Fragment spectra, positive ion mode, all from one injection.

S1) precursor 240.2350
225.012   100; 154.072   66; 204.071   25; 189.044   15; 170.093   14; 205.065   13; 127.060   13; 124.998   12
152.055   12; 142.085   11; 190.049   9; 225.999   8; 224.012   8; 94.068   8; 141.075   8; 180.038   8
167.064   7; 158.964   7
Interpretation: Ion formula probably C15H30NO+. Another ion of the same compound would help confirm this. Much of the strong signal is not assigned to this ion. Retention time: 5.4 min.

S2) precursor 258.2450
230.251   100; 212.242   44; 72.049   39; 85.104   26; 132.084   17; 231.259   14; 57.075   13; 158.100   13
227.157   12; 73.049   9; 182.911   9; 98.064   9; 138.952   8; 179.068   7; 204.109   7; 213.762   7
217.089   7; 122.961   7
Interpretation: Ion formula probably C15H32NO2+. Retention time: 5.5 min.

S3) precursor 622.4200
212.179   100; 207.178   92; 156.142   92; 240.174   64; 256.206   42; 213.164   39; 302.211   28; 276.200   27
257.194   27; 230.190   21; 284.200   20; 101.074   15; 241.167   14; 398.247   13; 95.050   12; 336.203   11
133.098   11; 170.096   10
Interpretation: Small ions: 133.098 C5H13N2O2+, 95.050 C6H7O+. Formula: undetermined. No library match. Retention time: 5.6 min.

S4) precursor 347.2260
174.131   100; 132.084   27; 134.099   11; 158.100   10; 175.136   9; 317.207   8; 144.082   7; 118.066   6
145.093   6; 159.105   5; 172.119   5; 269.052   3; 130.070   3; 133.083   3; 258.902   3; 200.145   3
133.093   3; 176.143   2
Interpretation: Small ions: 144.082 C10H10N+, 118.066 C8H8N+. Formula: undetermined. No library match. Retention time: 5.6 min.

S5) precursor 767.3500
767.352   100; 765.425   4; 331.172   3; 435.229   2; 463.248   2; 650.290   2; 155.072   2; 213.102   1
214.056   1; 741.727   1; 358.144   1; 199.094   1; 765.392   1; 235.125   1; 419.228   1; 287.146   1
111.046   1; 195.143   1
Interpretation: Small ions: 155.072 C8H11O3+. Formula: undetermined. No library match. Retention time: 5.7 min.

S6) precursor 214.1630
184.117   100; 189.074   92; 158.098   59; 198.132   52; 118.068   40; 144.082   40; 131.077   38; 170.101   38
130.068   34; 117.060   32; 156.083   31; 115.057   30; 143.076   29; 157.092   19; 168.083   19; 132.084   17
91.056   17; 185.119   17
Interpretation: Formula: undetermined. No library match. Retention time: 5.7 min.

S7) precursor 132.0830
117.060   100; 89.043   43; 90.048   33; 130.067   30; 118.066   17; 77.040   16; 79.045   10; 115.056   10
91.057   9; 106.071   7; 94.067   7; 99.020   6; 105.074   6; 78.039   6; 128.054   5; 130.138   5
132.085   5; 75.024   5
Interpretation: Small ions: 118.066 C8H8N+, 115.056 C9H7+, 77.040 C6H5+. Formula: undetermined. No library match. Retention time: 5.8 min.

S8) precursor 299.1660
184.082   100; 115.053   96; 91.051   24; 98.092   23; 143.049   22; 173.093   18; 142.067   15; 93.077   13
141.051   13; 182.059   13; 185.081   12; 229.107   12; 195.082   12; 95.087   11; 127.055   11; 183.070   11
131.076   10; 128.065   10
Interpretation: Ion formula probably C19H23O3+. Much of the strong signal is not assigned to this ion. Retention time: 5.9 min.

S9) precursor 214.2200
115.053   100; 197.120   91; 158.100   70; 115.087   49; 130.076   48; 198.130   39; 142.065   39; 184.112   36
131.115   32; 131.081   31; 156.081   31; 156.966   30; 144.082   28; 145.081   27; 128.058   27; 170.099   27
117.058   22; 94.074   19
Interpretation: Formula: undetermined. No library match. Retention time: 6.4 min.

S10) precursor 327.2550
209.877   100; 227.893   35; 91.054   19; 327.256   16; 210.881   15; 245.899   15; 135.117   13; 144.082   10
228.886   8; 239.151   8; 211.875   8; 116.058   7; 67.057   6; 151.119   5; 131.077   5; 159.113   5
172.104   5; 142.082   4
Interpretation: Small ions: 144.082 C10H10N+, 135.117 C10H15+. Formula: undetermined. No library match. Retention time: 6.5 min.

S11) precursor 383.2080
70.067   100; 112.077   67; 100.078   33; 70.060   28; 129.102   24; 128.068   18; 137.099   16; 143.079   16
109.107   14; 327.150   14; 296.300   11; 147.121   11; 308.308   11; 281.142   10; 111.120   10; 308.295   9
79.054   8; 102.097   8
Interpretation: Small ions: 112.077 C6H10NO+, 79.054 C6H7+. Formula: undetermined. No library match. Retention time: 6.5 min.

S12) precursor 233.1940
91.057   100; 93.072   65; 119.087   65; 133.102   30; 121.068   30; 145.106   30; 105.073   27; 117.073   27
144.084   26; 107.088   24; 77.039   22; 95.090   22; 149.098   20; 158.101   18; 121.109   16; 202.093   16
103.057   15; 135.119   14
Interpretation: Formula: undetermined. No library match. Retention time: 6.8 min.

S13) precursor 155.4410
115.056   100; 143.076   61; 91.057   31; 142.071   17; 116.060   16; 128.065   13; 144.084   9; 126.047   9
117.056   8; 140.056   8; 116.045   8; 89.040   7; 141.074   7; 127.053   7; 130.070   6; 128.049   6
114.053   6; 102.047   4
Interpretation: Formula: undetermined. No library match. Retention time: 7.1 min.

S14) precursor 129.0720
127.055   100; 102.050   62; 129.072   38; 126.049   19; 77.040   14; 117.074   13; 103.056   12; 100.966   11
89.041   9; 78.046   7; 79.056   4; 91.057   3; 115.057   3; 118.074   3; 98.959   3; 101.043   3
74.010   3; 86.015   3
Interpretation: Small ions: 127.055 C10H7+, 77.040 C6H5+. Formula: undetermined. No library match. Retention time: 7.6 min.

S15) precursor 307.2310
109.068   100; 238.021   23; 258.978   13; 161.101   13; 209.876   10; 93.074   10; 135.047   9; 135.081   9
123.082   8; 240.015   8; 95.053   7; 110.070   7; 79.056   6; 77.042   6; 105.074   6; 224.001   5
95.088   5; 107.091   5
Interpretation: Formula: undetermined. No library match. Retention time: 7.7 min.

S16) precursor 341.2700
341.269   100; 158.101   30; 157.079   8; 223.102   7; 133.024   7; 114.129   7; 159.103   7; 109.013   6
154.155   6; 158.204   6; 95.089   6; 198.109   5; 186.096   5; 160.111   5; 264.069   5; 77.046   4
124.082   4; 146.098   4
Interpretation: Small ions: 114.129 C7H16N+. Formula: undetermined. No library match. Retention time: 7.7 min.

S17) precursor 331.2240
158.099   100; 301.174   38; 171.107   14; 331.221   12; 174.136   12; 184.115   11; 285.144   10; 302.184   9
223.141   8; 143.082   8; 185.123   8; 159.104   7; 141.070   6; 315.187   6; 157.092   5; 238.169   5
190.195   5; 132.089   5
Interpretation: Small ions: 174.136 C6H16N5O+, 143.082 C6H11N2O2+. Formula: undetermined. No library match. Retention time: 7.8 min.

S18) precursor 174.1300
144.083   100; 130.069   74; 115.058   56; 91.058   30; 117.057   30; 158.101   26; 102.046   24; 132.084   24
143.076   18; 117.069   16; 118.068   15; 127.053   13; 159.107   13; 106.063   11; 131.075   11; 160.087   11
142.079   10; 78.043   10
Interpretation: Mass differences fit C4H8 to 118.068. Formula: undetermined. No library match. Retention time: 7.9 min.

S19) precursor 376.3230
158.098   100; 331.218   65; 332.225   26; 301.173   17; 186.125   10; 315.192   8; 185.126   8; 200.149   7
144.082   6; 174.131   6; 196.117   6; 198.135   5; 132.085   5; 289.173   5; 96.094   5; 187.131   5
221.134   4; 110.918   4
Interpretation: Small ions: 158.098 C11H12N+, 144.082 C10H10N+. Formula: undetermined. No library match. Retention time: 7.9 min.

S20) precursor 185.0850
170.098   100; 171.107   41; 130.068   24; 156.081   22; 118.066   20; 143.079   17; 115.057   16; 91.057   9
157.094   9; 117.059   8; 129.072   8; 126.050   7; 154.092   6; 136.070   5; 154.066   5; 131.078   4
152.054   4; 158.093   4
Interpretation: Small ions: 118.066 C8H8N+. Formula: undetermined. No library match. Retention time: 8.0 min.

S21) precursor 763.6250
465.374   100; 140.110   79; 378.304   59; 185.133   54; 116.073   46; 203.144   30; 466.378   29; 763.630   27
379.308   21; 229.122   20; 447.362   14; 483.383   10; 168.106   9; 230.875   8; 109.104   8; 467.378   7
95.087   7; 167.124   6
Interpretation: Ion formula probably C45H83N2O7+. Retention time: 8.5 min.

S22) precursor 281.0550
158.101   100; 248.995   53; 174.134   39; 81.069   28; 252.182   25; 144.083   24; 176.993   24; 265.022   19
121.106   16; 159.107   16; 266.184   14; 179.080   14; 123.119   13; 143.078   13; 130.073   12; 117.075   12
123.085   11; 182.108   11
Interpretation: Formula: undetermined. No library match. Retention time: 8.7 min.

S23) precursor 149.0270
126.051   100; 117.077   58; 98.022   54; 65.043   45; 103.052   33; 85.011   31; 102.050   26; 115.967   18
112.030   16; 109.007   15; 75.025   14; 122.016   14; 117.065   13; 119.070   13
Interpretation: Mass differences fit HCN to 122.016, CH2O2 + H2O to 85.011. Formula: undetermined. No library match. Retention time: 9.0 min.

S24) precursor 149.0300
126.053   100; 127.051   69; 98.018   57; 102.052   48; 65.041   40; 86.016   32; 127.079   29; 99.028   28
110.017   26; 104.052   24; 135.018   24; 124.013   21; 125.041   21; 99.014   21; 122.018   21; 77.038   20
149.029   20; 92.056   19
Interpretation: Mass differences fit HCN to 122.018. Formula: undetermined. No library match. Retention time: 9.1 min.

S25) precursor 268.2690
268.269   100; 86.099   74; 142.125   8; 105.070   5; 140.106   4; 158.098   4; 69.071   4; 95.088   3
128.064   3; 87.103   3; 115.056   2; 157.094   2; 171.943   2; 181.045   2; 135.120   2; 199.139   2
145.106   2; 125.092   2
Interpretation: Formula: undetermined. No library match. Retention time: 9.2 min.

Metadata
Organism or sample type: Bacillus velezensis and Burkholderia glumae
Mass spectrometer: Xevo G2 Q-Tof
Preparation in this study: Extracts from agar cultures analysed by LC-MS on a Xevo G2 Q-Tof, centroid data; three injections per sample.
Sample: treatment: co-culture with B. glumae; setting: co-culture zone, pathogen side
Data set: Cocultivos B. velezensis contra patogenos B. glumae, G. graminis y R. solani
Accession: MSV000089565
